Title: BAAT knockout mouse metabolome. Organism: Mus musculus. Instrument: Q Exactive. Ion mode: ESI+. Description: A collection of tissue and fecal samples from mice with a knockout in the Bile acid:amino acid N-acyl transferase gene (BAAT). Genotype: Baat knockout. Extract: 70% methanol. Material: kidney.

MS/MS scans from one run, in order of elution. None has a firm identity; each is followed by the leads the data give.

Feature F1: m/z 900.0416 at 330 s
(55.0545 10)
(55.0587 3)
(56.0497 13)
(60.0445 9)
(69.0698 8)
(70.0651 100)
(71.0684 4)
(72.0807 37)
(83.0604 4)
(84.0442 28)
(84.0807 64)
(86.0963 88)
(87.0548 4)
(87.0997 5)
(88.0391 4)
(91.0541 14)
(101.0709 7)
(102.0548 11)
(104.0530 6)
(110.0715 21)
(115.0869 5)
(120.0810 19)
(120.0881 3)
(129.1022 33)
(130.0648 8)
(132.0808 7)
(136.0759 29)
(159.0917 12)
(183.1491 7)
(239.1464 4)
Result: Fragments with one fitting formula: 159.0917 C10H11N2+, 136.0759 C8H10NO+, 132.0808 C9H10N+, 130.0648 C9H8N+, 129.1022 C6H13N2O+, 120.0810 C8H10N+, 110.0715 C5H8N3+, 102.0548 C4H8NO2+, 101.0709 C4H9N2O+, 91.0541 C7H7+, 86.0963 C5H12N+, 84.0807 C5H10N+, 84.0442 C4H6NO+, 72.0807 C4H10N+, 70.0651 C4H8N+, 69.0698 C5H9+, 60.0445 C2H6NO+, 56.0497 C3H6N+, 55.0545 C4H7+.

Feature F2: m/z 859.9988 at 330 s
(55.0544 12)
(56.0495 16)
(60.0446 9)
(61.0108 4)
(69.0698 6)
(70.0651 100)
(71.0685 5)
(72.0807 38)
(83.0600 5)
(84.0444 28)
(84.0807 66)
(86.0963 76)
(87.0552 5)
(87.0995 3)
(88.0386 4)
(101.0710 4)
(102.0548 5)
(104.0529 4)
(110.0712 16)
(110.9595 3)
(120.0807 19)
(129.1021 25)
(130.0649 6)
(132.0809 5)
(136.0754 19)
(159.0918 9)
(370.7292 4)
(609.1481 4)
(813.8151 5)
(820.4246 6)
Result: Fragments with one fitting formula: 159.0918 C10H11N2+, 136.0754 C8H10NO+, 130.0649 C9H8N+, 129.1021 C6H13N2O+, 120.0807 C8H10N+, 110.0712 C5H8N3+, 102.0548 C4H8NO2+, 87.0552 C3H7N2O+, 86.0963 C5H12N+, 84.0807 C5H10N+, 84.0444 C4H6NO+, 72.0807 C4H10N+, 70.0651 C4H8N+, 69.0698 C5H9+, 60.0446 C2H6NO+, 56.0495 C3H6N+, 55.0544 C4H7+.

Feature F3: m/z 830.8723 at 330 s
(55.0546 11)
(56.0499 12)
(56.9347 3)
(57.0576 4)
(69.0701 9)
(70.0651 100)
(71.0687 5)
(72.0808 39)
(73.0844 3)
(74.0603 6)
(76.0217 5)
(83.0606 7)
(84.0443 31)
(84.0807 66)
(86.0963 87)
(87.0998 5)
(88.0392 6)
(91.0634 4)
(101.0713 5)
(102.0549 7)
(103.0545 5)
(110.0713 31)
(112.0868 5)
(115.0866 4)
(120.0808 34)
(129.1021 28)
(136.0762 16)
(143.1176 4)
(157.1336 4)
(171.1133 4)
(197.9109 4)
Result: Fragments with one fitting formula: 129.1021 C6H13N2O+, 120.0808 C8H10N+, 112.0868 C5H10N3+, 110.0713 C5H8N3+, 102.0549 C4H8NO2+, 88.0392 C3H6NO2+, 86.0963 C5H12N+, 84.0807 C5H10N+, 84.0443 C4H6NO+, 83.0606 C4H7N2+, 74.0603 C3H8NO+, 72.0808 C4H10N+, 70.0651 C4H8N+, 69.0701 C5H9+, 56.0499 C3H6N+, 55.0546 C4H7+.

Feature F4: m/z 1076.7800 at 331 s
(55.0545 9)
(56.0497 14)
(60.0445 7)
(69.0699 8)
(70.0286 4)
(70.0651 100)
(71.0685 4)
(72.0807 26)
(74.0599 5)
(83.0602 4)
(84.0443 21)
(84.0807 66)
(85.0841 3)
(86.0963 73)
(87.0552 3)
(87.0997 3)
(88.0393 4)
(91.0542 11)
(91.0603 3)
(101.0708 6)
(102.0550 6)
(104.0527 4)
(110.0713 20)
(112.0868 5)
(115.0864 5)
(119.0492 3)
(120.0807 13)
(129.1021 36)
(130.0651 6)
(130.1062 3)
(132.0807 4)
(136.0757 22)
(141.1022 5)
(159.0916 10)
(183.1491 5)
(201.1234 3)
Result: Fragments with one fitting formula: 159.0916 C10H11N2+, 136.0757 C8H10NO+, 130.0651 C9H8N+, 129.1021 C6H13N2O+, 120.0807 C8H10N+, 112.0868 C5H10N3+, 110.0713 C5H8N3+, 102.0550 C4H8NO2+, 101.0708 C4H9N2O+, 91.0542 C7H7+, 86.0963 C5H12N+, 84.0807 C5H10N+, 84.0443 C4H6NO+, 72.0807 C4H10N+, 70.0651 C4H8N+, 69.0699 C5H9+, 60.0445 C2H6NO+, 56.0497 C3H6N+, 55.0545 C4H7+.

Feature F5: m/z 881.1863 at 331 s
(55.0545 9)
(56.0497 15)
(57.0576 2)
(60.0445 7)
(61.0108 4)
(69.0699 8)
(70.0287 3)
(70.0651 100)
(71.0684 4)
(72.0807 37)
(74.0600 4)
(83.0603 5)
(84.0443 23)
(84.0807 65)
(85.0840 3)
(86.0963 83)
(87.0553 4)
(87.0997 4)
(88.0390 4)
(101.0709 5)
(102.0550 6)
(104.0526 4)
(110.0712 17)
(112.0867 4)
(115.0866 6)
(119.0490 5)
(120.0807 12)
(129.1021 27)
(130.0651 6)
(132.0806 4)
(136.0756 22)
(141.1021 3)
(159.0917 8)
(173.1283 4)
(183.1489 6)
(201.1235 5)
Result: Fragments with one fitting formula: 159.0917 C10H11N2+, 136.0756 C8H10NO+, 130.0651 C9H8N+, 129.1021 C6H13N2O+, 120.0807 C8H10N+, 115.0866 C5H11N2O+, 110.0712 C5H8N3+, 102.0550 C4H8NO2+, 101.0709 C4H9N2O+, 86.0963 C5H12N+, 84.0807 C5H10N+, 84.0443 C4H6NO+, 72.0807 C4H10N+, 70.0651 C4H8N+, 69.0699 C5H9+, 60.0445 C2H6NO+, 56.0497 C3H6N+, 55.0545 C4H7+.

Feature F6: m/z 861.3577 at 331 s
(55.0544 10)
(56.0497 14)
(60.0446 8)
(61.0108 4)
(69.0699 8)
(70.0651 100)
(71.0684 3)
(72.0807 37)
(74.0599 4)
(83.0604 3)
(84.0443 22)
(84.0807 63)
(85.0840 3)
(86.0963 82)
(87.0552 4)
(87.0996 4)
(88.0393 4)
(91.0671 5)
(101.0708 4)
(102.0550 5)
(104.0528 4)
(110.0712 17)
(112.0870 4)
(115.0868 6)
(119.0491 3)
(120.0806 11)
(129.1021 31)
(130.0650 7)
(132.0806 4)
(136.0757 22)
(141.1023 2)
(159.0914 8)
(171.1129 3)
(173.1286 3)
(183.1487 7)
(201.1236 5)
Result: Fragments with one fitting formula: 159.0914 C10H11N2+, 136.0757 C8H10NO+, 130.0650 C9H8N+, 129.1021 C6H13N2O+, 120.0806 C8H10N+, 115.0868 C5H11N2O+, 110.0712 C5H8N3+, 102.0550 C4H8NO2+, 86.0963 C5H12N+, 84.0807 C5H10N+, 84.0443 C4H6NO+, 72.0807 C4H10N+, 70.0651 C4H8N+, 69.0699 C5H9+, 60.0446 C2H6NO+, 56.0497 C3H6N+, 55.0544 C4H7+.

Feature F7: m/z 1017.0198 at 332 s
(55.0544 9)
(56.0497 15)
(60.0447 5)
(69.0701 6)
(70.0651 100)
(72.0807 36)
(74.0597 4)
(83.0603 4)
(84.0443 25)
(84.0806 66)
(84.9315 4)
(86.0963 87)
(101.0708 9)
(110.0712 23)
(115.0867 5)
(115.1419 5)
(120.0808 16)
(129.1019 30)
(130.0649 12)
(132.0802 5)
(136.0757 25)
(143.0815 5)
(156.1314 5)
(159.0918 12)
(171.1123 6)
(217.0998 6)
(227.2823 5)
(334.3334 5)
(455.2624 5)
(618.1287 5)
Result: Fragments with one fitting formula: 171.1123 C8H15N2O2+, 159.0918 C10H11N2+, 143.0815 C6H11N2O2+, 136.0757 C8H10NO+, 130.0649 C9H8N+, 129.1019 C6H13N2O+, 120.0808 C8H10N+, 110.0712 C5H8N3+, 101.0708 C4H9N2O+, 86.0963 C5H12N+, 84.0806 C5H10N+, 84.0443 C4H6NO+, 72.0807 C4H10N+, 70.0651 C4H8N+, 69.0701 C5H9+, 60.0447 C2H6NO+, 56.0497 C3H6N+, 55.0544 C4H7+.

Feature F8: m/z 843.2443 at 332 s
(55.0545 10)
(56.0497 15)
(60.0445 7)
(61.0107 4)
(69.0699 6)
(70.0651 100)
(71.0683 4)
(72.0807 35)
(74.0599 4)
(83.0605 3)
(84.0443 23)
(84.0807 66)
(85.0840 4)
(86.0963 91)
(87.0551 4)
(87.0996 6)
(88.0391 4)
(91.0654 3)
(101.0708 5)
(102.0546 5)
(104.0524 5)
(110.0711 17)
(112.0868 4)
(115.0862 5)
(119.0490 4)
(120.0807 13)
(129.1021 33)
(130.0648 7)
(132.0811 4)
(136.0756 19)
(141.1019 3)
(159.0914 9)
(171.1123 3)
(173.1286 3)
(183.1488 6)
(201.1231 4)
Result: Fragments with one fitting formula: 159.0914 C10H11N2+, 136.0756 C8H10NO+, 130.0648 C9H8N+, 129.1021 C6H13N2O+, 120.0807 C8H10N+, 115.0862 C5H11N2O+, 110.0711 C5H8N3+, 102.0546 C4H8NO2+, 101.0708 C4H9N2O+, 86.0963 C5H12N+, 84.0807 C5H10N+, 84.0443 C4H6NO+, 72.0807 C4H10N+, 70.0651 C4H8N+, 69.0699 C5H9+, 60.0445 C2H6NO+, 56.0497 C3H6N+, 55.0545 C4H7+.

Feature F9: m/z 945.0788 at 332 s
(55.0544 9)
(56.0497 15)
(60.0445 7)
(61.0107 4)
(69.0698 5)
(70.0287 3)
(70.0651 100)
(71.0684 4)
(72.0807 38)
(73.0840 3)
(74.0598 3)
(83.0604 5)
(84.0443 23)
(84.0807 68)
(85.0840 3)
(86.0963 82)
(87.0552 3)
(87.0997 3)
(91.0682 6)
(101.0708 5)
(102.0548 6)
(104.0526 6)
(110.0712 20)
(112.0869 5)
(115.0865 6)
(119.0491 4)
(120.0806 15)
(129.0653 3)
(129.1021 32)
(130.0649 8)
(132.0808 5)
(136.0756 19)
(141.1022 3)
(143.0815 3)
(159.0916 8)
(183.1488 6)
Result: Fragments with one fitting formula: 159.0916 C10H11N2+, 136.0756 C8H10NO+, 130.0649 C9H8N+, 129.1021 C6H13N2O+, 120.0806 C8H10N+, 115.0865 C5H11N2O+, 112.0869 C5H10N3+, 110.0712 C5H8N3+, 102.0548 C4H8NO2+, 86.0963 C5H12N+, 84.0807 C5H10N+, 84.0443 C4H6NO+, 83.0604 C4H7N2+, 72.0807 C4H10N+, 70.0651 C4H8N+, 69.0698 C5H9+, 60.0445 C2H6NO+, 56.0497 C3H6N+, 55.0544 C4H7+.

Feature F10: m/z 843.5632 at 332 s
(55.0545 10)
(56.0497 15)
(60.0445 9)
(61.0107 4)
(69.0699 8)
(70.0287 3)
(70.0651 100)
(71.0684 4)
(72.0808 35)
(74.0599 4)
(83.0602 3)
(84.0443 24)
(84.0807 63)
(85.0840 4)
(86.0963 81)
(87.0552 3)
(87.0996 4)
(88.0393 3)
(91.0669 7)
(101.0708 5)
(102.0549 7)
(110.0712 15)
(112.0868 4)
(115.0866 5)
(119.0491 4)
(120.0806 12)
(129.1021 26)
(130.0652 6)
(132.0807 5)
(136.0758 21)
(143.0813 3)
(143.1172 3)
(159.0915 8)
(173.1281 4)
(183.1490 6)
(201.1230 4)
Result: Fragments with one fitting formula: 159.0915 C10H11N2+, 136.0758 C8H10NO+, 130.0652 C9H8N+, 129.1021 C6H13N2O+, 120.0806 C8H10N+, 115.0866 C5H11N2O+, 110.0712 C5H8N3+, 102.0549 C4H8NO2+, 86.0963 C5H12N+, 84.0807 C5H10N+, 84.0443 C4H6NO+, 72.0808 C4H10N+, 70.0651 C4H8N+, 69.0699 C5H9+, 60.0445 C2H6NO+, 56.0497 C3H6N+, 55.0545 C4H7+.

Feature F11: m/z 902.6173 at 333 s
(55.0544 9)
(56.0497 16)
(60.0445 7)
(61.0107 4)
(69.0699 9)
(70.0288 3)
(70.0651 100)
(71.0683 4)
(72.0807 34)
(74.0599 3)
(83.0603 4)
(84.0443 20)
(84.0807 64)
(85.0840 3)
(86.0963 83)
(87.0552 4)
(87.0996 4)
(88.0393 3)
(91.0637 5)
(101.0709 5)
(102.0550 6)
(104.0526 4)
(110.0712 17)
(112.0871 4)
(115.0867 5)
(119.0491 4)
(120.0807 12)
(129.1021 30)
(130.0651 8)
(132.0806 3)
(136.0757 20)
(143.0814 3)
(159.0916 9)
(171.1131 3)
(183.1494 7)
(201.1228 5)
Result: Fragments with one fitting formula: 159.0916 C10H11N2+, 136.0757 C8H10NO+, 130.0651 C9H8N+, 129.1021 C6H13N2O+, 120.0807 C8H10N+, 110.0712 C5H8N3+, 102.0550 C4H8NO2+, 86.0963 C5H12N+, 84.0807 C5H10N+, 84.0443 C4H6NO+, 72.0807 C4H10N+, 70.0651 C4H8N+, 69.0699 C5H9+, 60.0445 C2H6NO+, 56.0497 C3H6N+, 55.0544 C4H7+.

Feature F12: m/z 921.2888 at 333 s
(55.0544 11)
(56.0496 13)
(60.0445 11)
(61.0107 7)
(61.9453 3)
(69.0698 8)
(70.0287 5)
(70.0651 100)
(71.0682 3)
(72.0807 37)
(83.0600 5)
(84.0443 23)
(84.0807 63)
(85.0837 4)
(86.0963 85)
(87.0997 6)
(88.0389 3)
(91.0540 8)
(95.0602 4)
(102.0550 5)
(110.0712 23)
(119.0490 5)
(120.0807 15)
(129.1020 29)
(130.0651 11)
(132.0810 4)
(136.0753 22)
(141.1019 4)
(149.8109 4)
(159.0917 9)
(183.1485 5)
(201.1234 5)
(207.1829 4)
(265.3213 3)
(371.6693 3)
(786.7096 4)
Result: Fragments with one fitting formula: 159.0917 C10H11N2+, 136.0753 C8H10NO+, 130.0651 C9H8N+, 129.1020 C6H13N2O+, 120.0807 C8H10N+, 110.0712 C5H8N3+, 102.0550 C4H8NO2+, 91.0540 C7H7+, 86.0963 C5H12N+, 84.0807 C5H10N+, 84.0443 C4H6NO+, 72.0807 C4H10N+, 70.0651 C4H8N+, 69.0698 C5H9+, 60.0445 C2H6NO+, 56.0496 C3H6N+, 55.0544 C4H7+.

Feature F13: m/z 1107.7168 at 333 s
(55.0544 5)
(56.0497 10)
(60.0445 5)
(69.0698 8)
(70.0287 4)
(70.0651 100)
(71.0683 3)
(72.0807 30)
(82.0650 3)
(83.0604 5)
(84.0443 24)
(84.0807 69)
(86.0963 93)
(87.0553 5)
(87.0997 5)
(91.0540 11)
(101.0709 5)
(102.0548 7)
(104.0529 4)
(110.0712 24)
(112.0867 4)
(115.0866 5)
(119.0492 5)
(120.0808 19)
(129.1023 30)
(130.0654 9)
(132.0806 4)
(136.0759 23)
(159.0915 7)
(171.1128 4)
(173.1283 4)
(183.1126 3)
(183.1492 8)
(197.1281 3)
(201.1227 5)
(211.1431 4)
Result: Fragments with one fitting formula: 159.0915 C10H11N2+, 136.0759 C8H10NO+, 130.0654 C9H8N+, 129.1023 C6H13N2O+, 120.0808 C8H10N+, 110.0712 C5H8N3+, 102.0548 C4H8NO2+, 91.0540 C7H7+, 87.0553 C3H7N2O+, 86.0963 C5H12N+, 84.0807 C5H10N+, 84.0443 C4H6NO+, 83.0604 C4H7N2+, 72.0807 C4H10N+, 70.0651 C4H8N+, 69.0698 C5H9+, 60.0445 C2H6NO+, 56.0497 C3H6N+, 55.0544 C4H7+.

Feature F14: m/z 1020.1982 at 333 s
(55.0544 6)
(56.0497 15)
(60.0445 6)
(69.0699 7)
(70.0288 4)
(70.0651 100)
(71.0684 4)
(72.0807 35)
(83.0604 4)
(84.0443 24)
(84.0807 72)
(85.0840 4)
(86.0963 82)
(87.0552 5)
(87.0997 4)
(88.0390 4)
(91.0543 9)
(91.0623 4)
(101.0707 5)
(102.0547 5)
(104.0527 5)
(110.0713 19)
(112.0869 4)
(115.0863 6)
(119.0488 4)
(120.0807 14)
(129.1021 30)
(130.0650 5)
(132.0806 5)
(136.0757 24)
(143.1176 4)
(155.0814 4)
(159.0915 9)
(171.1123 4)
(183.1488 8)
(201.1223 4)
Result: Fragments with one fitting formula: 159.0915 C10H11N2+, 136.0757 C8H10NO+, 129.1021 C6H13N2O+, 120.0807 C8H10N+, 115.0863 C5H11N2O+, 110.0713 C5H8N3+, 102.0547 C4H8NO2+, 91.0543 C7H7+, 87.0552 C3H7N2O+, 86.0963 C5H12N+, 84.0807 C5H10N+, 84.0443 C4H6NO+, 72.0807 C4H10N+, 70.0651 C4H8N+, 69.0699 C5H9+, 60.0445 C2H6NO+, 56.0497 C3H6N+, 55.0544 C4H7+.

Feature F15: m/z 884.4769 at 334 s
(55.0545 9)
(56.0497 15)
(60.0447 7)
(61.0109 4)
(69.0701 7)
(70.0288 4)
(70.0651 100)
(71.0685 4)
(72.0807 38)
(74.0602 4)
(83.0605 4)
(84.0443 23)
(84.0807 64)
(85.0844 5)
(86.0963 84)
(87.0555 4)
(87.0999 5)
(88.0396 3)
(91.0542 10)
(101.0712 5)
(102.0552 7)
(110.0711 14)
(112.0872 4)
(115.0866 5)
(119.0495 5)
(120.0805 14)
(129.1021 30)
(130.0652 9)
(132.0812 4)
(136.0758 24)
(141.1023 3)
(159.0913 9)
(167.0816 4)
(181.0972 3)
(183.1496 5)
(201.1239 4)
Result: Fragments with one fitting formula: 159.0913 C10H11N2+, 136.0758 C8H10NO+, 130.0652 C9H8N+, 129.1021 C6H13N2O+, 120.0805 C8H10N+, 115.0866 C5H11N2O+, 110.0711 C5H8N3+, 102.0552 C4H8NO2+, 101.0712 C4H9N2O+, 91.0542 C7H7+, 86.0963 C5H12N+, 84.0807 C5H10N+, 84.0443 C4H6NO+, 72.0807 C4H10N+, 70.0651 C4H8N+, 69.0701 C5H9+, 60.0447 C2H6NO+, 56.0497 C3H6N+, 55.0545 C4H7+.
